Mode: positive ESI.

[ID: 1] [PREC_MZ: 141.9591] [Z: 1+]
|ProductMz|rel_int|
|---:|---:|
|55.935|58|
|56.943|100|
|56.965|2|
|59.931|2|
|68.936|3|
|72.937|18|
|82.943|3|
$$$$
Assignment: Likely inorganic or metal-containing ion. Retention time: 1.8 min.

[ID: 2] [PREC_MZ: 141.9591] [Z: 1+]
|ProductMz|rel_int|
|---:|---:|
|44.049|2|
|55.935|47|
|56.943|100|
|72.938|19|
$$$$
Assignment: Likely inorganic or metal-containing ion. Retention time: 1.9 min.

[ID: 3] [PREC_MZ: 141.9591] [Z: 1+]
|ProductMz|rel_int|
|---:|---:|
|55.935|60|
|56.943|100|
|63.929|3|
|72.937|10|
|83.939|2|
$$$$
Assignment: Likely inorganic or metal-containing ion. Retention time: 1.9 min.

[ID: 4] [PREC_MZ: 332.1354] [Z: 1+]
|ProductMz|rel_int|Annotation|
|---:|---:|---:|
|43.019|27|C2H3O+|
|43.053|34||
|44.049|26||
|45.034|38|C2H5O+|
|56.051|21||
|57.033|100|C3H5O+|
|68.049|19||
|69.032|51||
|80.057|30||
|81.034|22|C5H5O+|
|84.044|41||
|84.080|38||
|85.028|54|C4H5O2+|
|86.095|52||
|90.090|39||
|97.029|31|C5H5O2+|
|105.071|39|C8H9+|
|107.047|39||
|122.950|38||
|170.024|32||
|173.066|34||
|202.100|24|C13H14O2+•|
$$$$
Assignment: Ion formula probably C14H22NO8+. Retention time: 2.2 min.

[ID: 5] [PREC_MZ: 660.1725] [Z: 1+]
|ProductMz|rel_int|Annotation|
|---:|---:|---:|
|44.050|4|C2H6N+|
|70.030|8|C3H4NO+|
|76.039|4|C2H6NO2+|
|84.045|3||
|99.056|2||
|130.050|5|C5H8NO3+|
|145.061|100|C5H9N2O3+|
|146.064|3||
|155.082|4|C7H11N2O2+|
|179.016|3||
|193.034|2||
|195.012|9|C9H7O3S+|
|199.072|9|C8H11N2O4+|
|207.012|5|C10H7O3S+|
|208.043|3||
|211.072|11|C9H11N2O4+|
|218.027|2||
|219.011|2||
|236.039|5|C11H10NO3S+|
|264.033|13|C12H10NO4S+|
|393.078|3||
|411.087|3||
$$$$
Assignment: Likely formula C26H33N3O15S ([M+H]+, ion C26H34N3O15S+). Class: Carboxylic acids and derivatives. Retention time: 2.3 min.

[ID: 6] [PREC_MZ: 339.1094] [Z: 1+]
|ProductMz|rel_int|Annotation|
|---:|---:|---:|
|55.055|3||
|57.034|3||
|65.040|3||
|67.055|9|C5H7+|
|77.037|4||
|81.034|3||
|89.039|5|C7H5+|
|91.054|66|C7H7+|
|92.057|2||
|111.043|6|C6H7O2+|
|117.034|9|C8H5O+|
|119.049|95|C8H7O+|
|120.053|4||
|123.043|2||
|128.061|2||
|145.028|6|C9H5O2+ loss of C7H14O6|
|147.044|100|C9H7O2+ loss of C7H12O6|
|148.046|4||
|149.060|4||
$$$$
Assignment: Tentatively 4-P-Coumaroylquinic acid, O=C(C=Cc1ccc(O)cc1)OC1C(O)CC(O)(C(=O)O)CC1O or a related isomer (C16H18O8, [M+H]+). Retention time: 2.6 min.
Possible structures for C16H18O8 [M+H]+ (probability): O=C(C=Cc1ccc(O)cc1)OC1CC(O)(C(=O)O)CC(O)C1O 0.22; 4-P-Coumaroylquinic acid, O=C(C=Cc1ccc(O)cc1)OC1C(O)CC(O)(C(=O)O)CC1O 0.09; O=C(C=Cc1ccc(O)cc1)OC1(C(=O)O)CC(O)C(O)C(O)C1 0.04; O=C(C=Cc1ccc(O)cc1)OC(=O)C1(O)CC(O)C(O)C(O)C1 0.04; something else 0.61

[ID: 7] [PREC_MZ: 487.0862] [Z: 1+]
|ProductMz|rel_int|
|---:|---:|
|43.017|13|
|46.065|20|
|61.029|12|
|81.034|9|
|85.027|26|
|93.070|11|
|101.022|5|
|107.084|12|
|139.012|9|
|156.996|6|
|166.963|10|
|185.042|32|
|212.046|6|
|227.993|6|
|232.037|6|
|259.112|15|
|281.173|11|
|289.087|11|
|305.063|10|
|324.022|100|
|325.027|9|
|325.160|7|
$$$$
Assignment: Ion formula C21H20NaO12+; adduct and structure open. Retention time: 2.9 min.

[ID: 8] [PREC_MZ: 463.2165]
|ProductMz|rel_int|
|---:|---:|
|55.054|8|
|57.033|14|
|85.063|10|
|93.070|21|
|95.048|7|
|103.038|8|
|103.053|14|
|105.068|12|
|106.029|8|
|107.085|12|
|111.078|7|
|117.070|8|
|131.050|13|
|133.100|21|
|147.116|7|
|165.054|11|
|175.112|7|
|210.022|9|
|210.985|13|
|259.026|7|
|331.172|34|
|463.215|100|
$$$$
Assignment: Precursor loses C5H8O4 to 331.172. Fragments with one fitting formula: 117.070 C9H9+, 107.085 C8H11+, 103.053 C8H7+, 103.038 C4H7O3+, 93.070 C7H9+, 57.033 C3H5O+, 55.054 C4H7+. Retention time: 3.0 min.

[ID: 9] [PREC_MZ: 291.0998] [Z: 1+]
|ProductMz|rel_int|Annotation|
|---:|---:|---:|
|43.019|24||
|87.006|7||
|89.039|12|C7H5+|
|93.031|10||
|103.053|8||
|115.054|53|C9H7+ loss of C5H8N2O5|
|117.058|18|C8H7N+•|
|118.065|73|C8H8N+ loss of C6H7NO5|
|123.044|16|C7H7O2+ loss of C7H8N2O3|
|129.070|7|C10H9+ loss of C4H6N2O5|
|130.065|100|C9H8N+ loss of C5H7NO5|
|132.080|73|C9H10N+ loss of C5H5NO5|
|140.050|16|C10H6N+ loss of C4H9NO5|
|142.064|79|C10H8N+ loss of C4H7NO5|
|143.068|7||
|144.081|11|C10H10N+ loss of C4H5NO5|
|157.077|13|C10H9N2+ loss of C4H6O5|
|158.085|11||
|159.092|34|C10H11N2+ loss of C4H4O5|
|167.060|43|C11H7N2+ loss of C3H8O5|
|170.059|10||
|185.073|19||
$$$$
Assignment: Tentatively Malonyltryptophan, O=C(O)CC(=O)NC(Cc1c[nH]c2ccccc12)C(=O)O or a related isomer (C14H14N2O5, [M+H]+). Class: Carboxylic acids and derivatives. Retention time: 3.0 min.
Possible structures for C14H14N2O5 [M+H]+ (probability): Malonyltryptophan, O=C(O)CC(=O)NC(Cc1c[nH]c2ccccc12)C(=O)O 0.23; something else 0.77

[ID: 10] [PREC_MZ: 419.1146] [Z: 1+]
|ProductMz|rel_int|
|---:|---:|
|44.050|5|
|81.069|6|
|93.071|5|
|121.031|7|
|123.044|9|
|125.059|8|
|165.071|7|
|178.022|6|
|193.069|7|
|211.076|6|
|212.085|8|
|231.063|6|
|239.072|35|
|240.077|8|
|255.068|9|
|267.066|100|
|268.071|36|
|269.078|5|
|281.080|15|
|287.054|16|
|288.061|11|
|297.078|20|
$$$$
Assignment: Fragments with one fitting formula: 123.044 C7H7O2+, 44.050 C2H6N+. Retention time: 3.1 min.

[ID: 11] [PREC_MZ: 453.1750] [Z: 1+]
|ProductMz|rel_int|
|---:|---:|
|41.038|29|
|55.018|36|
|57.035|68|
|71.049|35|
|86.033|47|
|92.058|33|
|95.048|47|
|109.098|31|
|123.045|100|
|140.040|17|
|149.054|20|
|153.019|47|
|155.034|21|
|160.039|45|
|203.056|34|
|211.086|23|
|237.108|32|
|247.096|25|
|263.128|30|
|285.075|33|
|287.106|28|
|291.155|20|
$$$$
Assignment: Ion formula C20H30NaO10+; adduct and structure open. A better scan would help confirm this. Retention time: 3.2 min.

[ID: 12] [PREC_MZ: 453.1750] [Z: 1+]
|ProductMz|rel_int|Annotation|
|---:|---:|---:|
|55.016|16|CH4NaO+|
|69.032|18|C2H6NaO+|
|72.081|25||
|97.050|18||
|103.052|43||
|107.012|19||
|107.048|90||
|109.026|58|C4H6NaO2+|
|119.047|17|C6H8NaO+|
|123.042|48|C5H8NaO2+|
|126.950|18||
|143.047|17|C8H8NaO+|
|151.076|14|C9H11O2+|
|161.066|18||
|184.073|19|C9H12O4+•|
|191.102|38||
|203.053|39|C6H12NaO6+|
|219.118|14|C17H15+|
|241.049|14||
|273.148|34|C17H21O3+ loss of C3H9NaO7|
|291.157|100|C15H24NaO4+ loss of C5H6O6|
|298.049|45||
$$$$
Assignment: Likely formula C20H30O10 ([M+Na]+, ion C20H30NaO10+). A better scan would help confirm this. Retention time: 3.2 min.

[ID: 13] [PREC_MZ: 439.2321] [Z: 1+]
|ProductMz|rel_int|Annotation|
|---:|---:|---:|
|43.019|30||
|58.064|25||
|73.030|34||
|81.069|46|C6H9+|
|82.039|63||
|83.050|43|C5H7O+|
|84.019|17||
|93.033|21|C6H5O+|
|93.070|39|C7H9+|
|95.010|35|C3H4NaO2+|
|124.048|61||
|141.050|28||
|153.042|25||
|181.063|25||
|219.118|17|C17H15+|
|277.179|28|C15H26NaO3+ loss of C6H10O5|
|365.239|17||
|367.169|46||
|379.211|24||
|395.204|41|C19H32NaO7+ loss of C2H4O|
|409.220|25|C20H34NaO7+ loss of CH2O|
|439.232|100|C21H36NaO8+ precursor|
$$$$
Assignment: Ion formula probably C21H36NaO8+. Retention time: 3.5 min.

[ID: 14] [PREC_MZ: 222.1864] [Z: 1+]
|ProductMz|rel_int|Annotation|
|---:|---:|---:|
|41.039|21|C3H5+ loss of C11H19NO|
|43.056|11||
|51.024|8|C4H3+ loss of C10H21NO|
|65.039|20|C5H5+ loss of C9H19NO|
|67.056|23||
|77.038|13|C6H5+ loss of C8H19NO|
|78.048|7||
|79.054|22|C6H7+ loss of C8H17NO|
|91.055|100||
|93.070|20|C7H9+ loss of C7H15NO|
|94.077|17||
|103.057|10||
|105.069|29|C8H9+ loss of C6H15NO|
|107.084|8||
|116.058|8||
|119.086|42|C9H11+ loss of C5H13NO|
|121.863|9||
|122.072|28|C8H10O+•|
|123.074|13||
|133.101|14|C10H13+ loss of C4H11NO|
|135.081|9|C9H11O+ loss of C5H13N|
|137.099|8||
$$$$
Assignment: Ion formula C14H24NO+; adduct and structure open. Retention time: 3.6 min.

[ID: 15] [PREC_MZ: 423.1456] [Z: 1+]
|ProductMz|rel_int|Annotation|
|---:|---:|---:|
|85.026|9||
|93.067|18||
|99.008|20|C4H3O3+|
|107.049|98|C7H7O+|
|109.030|9||
|119.050|17|C8H7O+|
|121.064|28|C8H9O+|
|123.045|100|C7H7O2+|
|135.043|11||
|137.061|13||
|139.037|13||
|144.087|8||
|147.045|24|C9H7O2+|
|151.039|77|C8H7O3+|
|153.052|8||
|155.086|18|C12H11+|
|159.082|9||
|161.061|17||
|163.041|7||
|165.052|16||
|205.057|9||
|211.075|15|C14H11O2+|
$$$$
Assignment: Ion formula probably C24H23O7+. Retention time: 3.6 min.

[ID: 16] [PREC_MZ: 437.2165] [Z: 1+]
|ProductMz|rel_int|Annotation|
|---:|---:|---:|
|41.039|44|C3H5+|
|67.019|53|C4H3O+|
|67.055|62|C5H7+|
|69.070|70|C5H9+|
|95.086|86|C7H11+|
|105.068|50||
|119.087|54||
|123.045|87||
|125.060|71|C7H9O2+|
|125.098|83||
|127.967|43||
|131.085|100|C10H11+|
|135.046|44||
|147.045|53||
|149.097|43||
|151.041|70||
|161.059|79|C10H9O2+|
|165.055|47|C9H9O3+|
|171.090|56||
|173.133|62|C13H17+|
|217.161|48||
|249.166|42||
$$$$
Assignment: Ion formula probably C21H34NaO8+. Retention time: 4.1 min.

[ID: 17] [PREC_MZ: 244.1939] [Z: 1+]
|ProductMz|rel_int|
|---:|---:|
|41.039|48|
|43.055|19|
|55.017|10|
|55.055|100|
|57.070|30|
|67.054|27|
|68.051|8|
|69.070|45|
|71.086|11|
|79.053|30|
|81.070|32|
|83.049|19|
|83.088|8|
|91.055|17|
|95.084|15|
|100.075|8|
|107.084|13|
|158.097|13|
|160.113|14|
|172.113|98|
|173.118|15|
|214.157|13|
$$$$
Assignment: Fragments with one fitting formula: 172.113 C12H14N+, 43.055 C3H7+, 41.039 C3H5+. Retention time: 4.2 min.

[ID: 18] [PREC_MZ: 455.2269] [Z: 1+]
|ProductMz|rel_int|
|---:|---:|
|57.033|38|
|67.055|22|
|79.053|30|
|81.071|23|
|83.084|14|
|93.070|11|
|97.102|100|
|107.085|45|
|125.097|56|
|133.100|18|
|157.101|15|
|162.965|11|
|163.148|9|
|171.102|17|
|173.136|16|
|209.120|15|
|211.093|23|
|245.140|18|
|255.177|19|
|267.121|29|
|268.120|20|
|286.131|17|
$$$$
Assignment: Fragments with one fitting formula: 171.102 C9H15O3+, 163.148 C12H19+, 157.101 C12H13+, 125.097 C8H13O+, 107.085 C8H11+, 97.102 C7H13+, 93.070 C7H9+, 67.055 C5H7+, 57.033 C3H5O+. Retention time: 4.4 min.

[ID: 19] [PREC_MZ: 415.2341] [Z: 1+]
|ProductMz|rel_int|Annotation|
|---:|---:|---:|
|43.018|6|C2H3O+|
|55.019|3||
|55.055|100|C4H7+|
|67.053|7|C5H7+|
|69.035|7||
|69.070|11|C5H9+|
|70.064|2||
|79.054|9|C6H7+|
|81.070|9|C6H9+|
|83.086|25|C6H11+|
|91.052|3||
|93.070|9|C7H9+|
|97.101|51|C7H13+|
|101.096|4||
|107.085|12|C8H11+|
|109.101|4|C8H13+|
|111.081|3||
|119.085|7|C9H11+|
|125.096|21|C8H13O+|
|135.079|3||
|137.093|3||
|199.071|3||
$$$$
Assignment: Ion formula probably C21H35O8+. A better scan would help confirm this. Retention time: 4.4 min.

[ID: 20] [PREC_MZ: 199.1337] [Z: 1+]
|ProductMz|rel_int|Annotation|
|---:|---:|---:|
|41.040|100|C3H5+ loss of C8H14O3|
|43.054|69|C3H7+ loss of C8H12O3|
|44.991|10||
|46.029|67||
|51.024|6|C4H3+ loss of C7H16O3|
|55.054|21|C4H7+ loss of C7H12O3|
|57.070|83|C4H9+ loss of C7H10O3|
|58.029|3||
|64.970|8||
|68.050|8||
|72.936|20||
|72.987|26||
|73.945|3||
|76.927|13||
|81.068|7||
|89.938|14||
|93.070|15|C7H9+ loss of C4H10O3|
|96.958|12||
|102.091|5||
|105.068|7||
|111.082|8||
|155.085|7||
$$$$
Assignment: Ion formula C11H19O3+; adduct and structure open. A better scan would help confirm this. Retention time: 4.6 min.

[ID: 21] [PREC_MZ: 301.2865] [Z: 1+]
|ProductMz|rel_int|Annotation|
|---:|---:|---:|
|41.040|7||
|43.055|40|C3H7+|
|55.056|9||
|57.071|100|C4H9+|
|58.066|7|C3H8N+|
|69.070|5|C5H9+|
|71.086|38|C5H11+|
|81.070|10|C6H9+|
|83.085|4||
|84.079|3||
|85.088|2||
|85.101|15|C6H13+|
|95.085|9|C7H11+|
|109.102|14|C8H13+ loss of C9H24N2O2|
|240.234|4||
$$$$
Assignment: Tentatively lauramidopropyl dimethylamine oxide, CCCCCCCCCCCC(=O)NCCC[N+](C)(C)[O-] or a related isomer (C17H36N2O2, [M+H]+). Retention time: 4.6 min.
Possible structures for C17H36N2O2 [M+H]+ (probability): lauramidopropyl dimethylamine oxide, CCCCCCCCCCCC(=O)NCCC[N+](C)(C)[O-] 0.30; 1-(dodecanoylamino)-N,N-dimethylpropan-1-amine oxide, CCCCCCCCCCCC(=O)NC(CC)[N+](C)(C)[O-] 0.06; something else 0.64

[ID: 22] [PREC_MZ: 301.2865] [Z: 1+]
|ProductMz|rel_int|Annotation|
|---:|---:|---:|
|41.039|5|C3H5+|
|43.055|33|C3H7+|
|55.055|8|C4H7+|
|57.070|100|C4H9+|
|58.066|34|C3H8N+|
|67.053|13|C5H7+|
|71.086|32|C5H11+|
|81.071|11|C6H9+|
|83.087|2||
|85.101|6|C6H13+|
|90.952|3||
|91.054|3||
|95.086|21|C7H11+|
|109.102|3||
|110.103|4||
|240.234|8||
$$$$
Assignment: Tentatively lauramidopropyl dimethylamine oxide, CCCCCCCCCCCC(=O)NCCC[N+](C)(C)[O-] or a related isomer (C17H36N2O2, [M+H]+). Retention time: 4.6 min.
Possible structures for C17H36N2O2 [M+H]+ (probability): lauramidopropyl dimethylamine oxide, CCCCCCCCCCCC(=O)NCCC[N+](C)(C)[O-] 0.30; 1-(dodecanoylamino)-N,N-dimethylpropan-1-amine oxide, CCCCCCCCCCCC(=O)NC(CC)[N+](C)(C)[O-] 0.06; something else 0.64

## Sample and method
Preparation in this study: Apple peel and flesh extracted together with methanol; reverse-phase C18 LC, Agilent 6545 Q-TOF, positive ESI, iterative data-dependent MS/MS at 20 and 40 eV collision energy.
Method: positive ESI, C18, iterative data-dependent MS/MS, collision energy 40 eV
Run type: pooled QC
Dataset: Apple Fruit Methanolic Extraction of Metabolites - Data Dependent LC-MSMS
MassIVE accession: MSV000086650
